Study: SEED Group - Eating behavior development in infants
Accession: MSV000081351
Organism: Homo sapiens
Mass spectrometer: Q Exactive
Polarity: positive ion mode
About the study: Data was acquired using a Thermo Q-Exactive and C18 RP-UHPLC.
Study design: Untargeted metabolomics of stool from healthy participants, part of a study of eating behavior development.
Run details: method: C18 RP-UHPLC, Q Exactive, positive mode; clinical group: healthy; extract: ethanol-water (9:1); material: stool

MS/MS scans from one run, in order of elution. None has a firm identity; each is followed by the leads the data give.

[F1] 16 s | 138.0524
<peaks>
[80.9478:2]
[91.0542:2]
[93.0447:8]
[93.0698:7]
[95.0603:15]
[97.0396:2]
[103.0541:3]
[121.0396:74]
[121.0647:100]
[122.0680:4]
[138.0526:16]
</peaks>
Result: Ion formula probably C5H9NNaO2+. May be an in-source fragment. Some main peaks are unassigned, so the spectrum may be mixed.

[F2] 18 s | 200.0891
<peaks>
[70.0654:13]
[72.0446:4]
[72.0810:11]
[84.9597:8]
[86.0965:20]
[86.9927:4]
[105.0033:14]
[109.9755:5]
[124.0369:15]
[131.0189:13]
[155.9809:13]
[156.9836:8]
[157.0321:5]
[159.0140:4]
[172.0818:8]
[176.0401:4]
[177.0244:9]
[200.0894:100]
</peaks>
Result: Composition C7H15NNaO4+; not identified further. This ion alone may not settle the call.

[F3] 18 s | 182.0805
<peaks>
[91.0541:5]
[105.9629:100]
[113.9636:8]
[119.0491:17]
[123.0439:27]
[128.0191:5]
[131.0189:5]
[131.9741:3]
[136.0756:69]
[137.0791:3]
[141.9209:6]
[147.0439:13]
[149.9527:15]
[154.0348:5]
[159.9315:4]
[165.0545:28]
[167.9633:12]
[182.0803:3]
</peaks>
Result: Composition C9H12NO3+; not identified further. Confidence 0.98.
Peaks: 182.0803 = C9H12NO3+ precursor; 165.0545 = C9H9O3+ loss of NH3; 147.0439 = C9H7O2+ loss of H2O + NH3; 136.0756 = C8H10NO+ loss of CH2O2; 123.0439 = C7H7O2+ loss of C2H5NO; 119.0491 = C8H7O+ loss of CH5NO2; 91.0541 = C7H7+ loss of C2H5NO3

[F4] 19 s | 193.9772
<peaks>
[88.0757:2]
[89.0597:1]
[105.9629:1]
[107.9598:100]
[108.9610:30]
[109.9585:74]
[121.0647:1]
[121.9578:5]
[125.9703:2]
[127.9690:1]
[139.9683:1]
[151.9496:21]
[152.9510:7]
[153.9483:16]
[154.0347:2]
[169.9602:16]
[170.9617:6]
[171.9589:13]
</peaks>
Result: Likely inorganic or metal-containing ion. Confidence 0.80.

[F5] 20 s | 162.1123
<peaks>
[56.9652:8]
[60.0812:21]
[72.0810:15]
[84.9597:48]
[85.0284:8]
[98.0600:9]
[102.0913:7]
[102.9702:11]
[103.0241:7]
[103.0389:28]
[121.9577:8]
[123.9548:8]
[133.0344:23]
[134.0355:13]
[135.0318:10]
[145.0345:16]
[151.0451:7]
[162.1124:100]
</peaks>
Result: Composition C7H16NO3+; not identified further.

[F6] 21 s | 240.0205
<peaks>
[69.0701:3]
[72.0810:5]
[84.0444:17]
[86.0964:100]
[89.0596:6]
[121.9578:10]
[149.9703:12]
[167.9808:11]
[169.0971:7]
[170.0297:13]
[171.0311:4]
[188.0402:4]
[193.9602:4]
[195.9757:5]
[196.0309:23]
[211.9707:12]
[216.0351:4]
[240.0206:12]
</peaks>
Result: Neutral losses: CO2 to 196.0309. No formula scored well. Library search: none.

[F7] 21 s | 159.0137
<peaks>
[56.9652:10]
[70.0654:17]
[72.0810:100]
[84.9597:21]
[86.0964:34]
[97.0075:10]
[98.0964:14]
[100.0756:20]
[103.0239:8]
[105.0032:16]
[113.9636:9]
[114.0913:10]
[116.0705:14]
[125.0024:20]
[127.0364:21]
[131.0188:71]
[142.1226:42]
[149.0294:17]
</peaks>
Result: Neutral losses: CO to 131.0188. No formula scored well. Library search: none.

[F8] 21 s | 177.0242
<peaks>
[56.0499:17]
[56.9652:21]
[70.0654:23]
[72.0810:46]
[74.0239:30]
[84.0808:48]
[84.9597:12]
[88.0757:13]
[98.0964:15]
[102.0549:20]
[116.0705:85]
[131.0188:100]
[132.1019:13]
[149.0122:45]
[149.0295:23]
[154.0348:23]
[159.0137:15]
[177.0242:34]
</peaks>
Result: Neutral losses: H2O to 159.0137, CO to 149.0295, CH2O2 to 131.0188. No formula scored well. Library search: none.
